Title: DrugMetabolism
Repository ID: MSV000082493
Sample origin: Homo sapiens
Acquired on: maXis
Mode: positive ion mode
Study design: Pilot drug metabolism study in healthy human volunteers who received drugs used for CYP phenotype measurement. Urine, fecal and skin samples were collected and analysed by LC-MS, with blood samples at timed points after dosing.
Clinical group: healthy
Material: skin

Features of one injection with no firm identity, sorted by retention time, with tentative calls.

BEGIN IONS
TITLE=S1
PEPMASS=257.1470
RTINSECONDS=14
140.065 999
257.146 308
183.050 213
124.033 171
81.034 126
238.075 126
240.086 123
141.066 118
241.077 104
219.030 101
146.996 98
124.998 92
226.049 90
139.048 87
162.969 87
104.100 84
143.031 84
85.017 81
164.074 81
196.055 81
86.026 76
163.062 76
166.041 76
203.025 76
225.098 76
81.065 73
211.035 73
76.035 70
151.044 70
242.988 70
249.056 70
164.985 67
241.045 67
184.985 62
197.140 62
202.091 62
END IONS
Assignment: Best ion formula, uncertain: C10H22N2NaO4+. This ion alone may not settle the call. Much of the strong signal is not assigned to this ion.

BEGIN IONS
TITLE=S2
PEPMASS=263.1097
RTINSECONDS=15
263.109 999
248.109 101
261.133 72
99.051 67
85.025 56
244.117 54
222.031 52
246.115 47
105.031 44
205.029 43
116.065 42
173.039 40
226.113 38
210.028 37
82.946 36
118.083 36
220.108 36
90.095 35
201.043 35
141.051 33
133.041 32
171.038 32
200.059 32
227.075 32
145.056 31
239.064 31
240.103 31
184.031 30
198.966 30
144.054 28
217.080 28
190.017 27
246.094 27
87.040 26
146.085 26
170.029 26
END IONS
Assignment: Best ion formula, uncertain: C10H16N4NaO3+. This ion alone may not settle the call.

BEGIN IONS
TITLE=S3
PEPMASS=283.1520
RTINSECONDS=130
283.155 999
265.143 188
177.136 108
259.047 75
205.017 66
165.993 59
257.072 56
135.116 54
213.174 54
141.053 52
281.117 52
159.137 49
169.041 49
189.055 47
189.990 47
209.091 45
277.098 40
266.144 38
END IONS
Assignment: Best ion formula, uncertain: C15H23O5+. A better scan would help confirm this.

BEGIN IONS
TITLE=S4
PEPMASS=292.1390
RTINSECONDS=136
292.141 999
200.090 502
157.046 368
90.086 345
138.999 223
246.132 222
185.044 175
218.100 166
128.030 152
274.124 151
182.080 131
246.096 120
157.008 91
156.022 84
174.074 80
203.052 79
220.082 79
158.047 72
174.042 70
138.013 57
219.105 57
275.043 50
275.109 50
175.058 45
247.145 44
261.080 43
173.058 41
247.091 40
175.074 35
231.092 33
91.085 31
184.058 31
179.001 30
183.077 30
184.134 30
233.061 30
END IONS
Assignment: Ion formula C12H22NO7+; adduct and structure open. A better scan would help confirm this.

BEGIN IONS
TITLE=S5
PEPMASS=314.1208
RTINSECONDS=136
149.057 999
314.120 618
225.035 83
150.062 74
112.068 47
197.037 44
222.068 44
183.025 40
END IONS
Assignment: Ion C12H21NNaO7+, likely [M+Na]+ of C12H21NO7; structure open. Class: Carboxylic acids and derivatives. This ion alone may not settle the call. (p = 0.88).
Peak assignments: 149.057 C7H10NaO2+; 183.025 C6H8NaO5+; 225.035 C8H10NaO6+ (loss of C4H11NO); 314.120 C12H21NNaO7+ precursor

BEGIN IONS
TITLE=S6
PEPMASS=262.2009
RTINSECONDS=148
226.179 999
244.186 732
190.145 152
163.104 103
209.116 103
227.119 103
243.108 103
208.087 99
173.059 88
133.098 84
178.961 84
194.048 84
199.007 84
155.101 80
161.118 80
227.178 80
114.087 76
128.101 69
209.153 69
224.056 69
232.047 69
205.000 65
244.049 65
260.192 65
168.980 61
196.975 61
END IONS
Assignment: Best ion formula, uncertain: C13H28NO4+. (p = 0.62).
Peak assignments: 161.118 C8H17O3+; 190.145 C9H20NO3+ (loss of C4H8O); 209.153 C13H21O2+ (loss of 2 H2O + NH3); 226.179 C13H24NO2+ (loss of 2 H2O)

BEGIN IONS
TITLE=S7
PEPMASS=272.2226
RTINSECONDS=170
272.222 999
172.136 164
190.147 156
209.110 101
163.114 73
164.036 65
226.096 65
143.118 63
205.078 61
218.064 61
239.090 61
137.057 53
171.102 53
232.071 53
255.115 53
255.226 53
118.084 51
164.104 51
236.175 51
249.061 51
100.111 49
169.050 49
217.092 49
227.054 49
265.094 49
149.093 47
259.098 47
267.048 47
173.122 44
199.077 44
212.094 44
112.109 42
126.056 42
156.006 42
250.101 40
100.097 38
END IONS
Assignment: Best ion formula, uncertain: C15H30NO3+. A better scan would help confirm this.

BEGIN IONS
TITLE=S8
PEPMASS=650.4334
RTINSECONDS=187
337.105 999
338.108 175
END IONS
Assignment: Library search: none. Formula candidates: C33H65NO9P+ 0.11.

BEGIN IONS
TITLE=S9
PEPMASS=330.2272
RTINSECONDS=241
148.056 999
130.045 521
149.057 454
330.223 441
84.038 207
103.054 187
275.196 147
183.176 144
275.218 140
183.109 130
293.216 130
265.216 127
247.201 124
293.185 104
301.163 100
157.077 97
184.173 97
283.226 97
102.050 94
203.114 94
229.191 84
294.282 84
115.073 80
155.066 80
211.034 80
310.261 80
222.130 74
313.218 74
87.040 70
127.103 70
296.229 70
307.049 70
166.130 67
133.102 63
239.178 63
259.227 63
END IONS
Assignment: Ion formula C17H32NO5+; adduct and structure open. Much of the strong signal is not assigned to this ion.

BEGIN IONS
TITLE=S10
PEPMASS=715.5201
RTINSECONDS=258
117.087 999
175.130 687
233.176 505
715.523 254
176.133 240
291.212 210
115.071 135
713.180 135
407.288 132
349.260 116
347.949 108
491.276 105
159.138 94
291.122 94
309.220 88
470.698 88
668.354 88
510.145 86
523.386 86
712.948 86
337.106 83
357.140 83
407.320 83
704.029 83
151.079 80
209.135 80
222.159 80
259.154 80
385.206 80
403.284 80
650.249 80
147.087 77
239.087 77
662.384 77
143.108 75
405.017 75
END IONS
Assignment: Best ion formula, uncertain: C36H75O13+.

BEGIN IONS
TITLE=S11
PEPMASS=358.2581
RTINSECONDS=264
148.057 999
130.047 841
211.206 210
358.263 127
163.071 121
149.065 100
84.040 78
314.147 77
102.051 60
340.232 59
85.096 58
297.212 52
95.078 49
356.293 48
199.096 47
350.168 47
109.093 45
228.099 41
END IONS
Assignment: Ion formula C19H36NO5+; adduct and structure open. A better scan would help confirm this. Much of the strong signal is not assigned to this ion.

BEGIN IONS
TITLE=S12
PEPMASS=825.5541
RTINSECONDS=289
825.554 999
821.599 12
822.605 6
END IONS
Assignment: Best ion formula, uncertain: C40H82NaO15+. This ion alone may not settle the call.

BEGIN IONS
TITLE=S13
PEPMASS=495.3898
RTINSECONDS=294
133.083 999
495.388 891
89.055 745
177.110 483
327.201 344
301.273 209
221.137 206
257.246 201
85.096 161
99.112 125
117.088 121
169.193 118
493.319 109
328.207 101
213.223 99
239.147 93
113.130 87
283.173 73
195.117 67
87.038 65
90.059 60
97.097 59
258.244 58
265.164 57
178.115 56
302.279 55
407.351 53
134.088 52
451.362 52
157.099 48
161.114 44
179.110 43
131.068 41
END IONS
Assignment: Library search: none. No confident formula. By mass alone: 169.193 C12H25+, 113.130 C8H17+.

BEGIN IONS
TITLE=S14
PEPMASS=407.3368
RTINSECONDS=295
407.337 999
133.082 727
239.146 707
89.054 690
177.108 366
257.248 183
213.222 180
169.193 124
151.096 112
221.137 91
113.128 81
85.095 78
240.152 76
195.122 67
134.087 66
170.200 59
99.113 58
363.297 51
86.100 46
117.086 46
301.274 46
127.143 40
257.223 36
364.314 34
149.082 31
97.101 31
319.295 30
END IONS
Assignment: Ion formula C22H47O6+; adduct and structure open. A better scan would help confirm this.

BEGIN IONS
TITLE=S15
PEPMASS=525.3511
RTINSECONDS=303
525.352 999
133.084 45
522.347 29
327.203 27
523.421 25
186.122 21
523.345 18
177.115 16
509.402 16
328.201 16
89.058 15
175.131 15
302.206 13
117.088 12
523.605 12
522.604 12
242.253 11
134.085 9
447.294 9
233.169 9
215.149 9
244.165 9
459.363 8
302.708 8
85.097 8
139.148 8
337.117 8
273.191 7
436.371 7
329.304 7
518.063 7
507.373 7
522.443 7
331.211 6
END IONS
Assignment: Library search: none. No confident formula. By mass alone: 139.148 C10H19+, 89.058 C4H9O2+.

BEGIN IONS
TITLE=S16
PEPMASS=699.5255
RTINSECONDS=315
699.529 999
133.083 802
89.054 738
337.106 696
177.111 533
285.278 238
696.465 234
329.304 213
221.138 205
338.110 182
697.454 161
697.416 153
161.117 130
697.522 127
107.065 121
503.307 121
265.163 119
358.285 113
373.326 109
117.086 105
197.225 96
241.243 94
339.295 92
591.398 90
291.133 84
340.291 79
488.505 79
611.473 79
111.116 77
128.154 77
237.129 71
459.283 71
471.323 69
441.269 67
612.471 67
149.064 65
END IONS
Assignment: Best ion formula, uncertain: C36H75O12+.
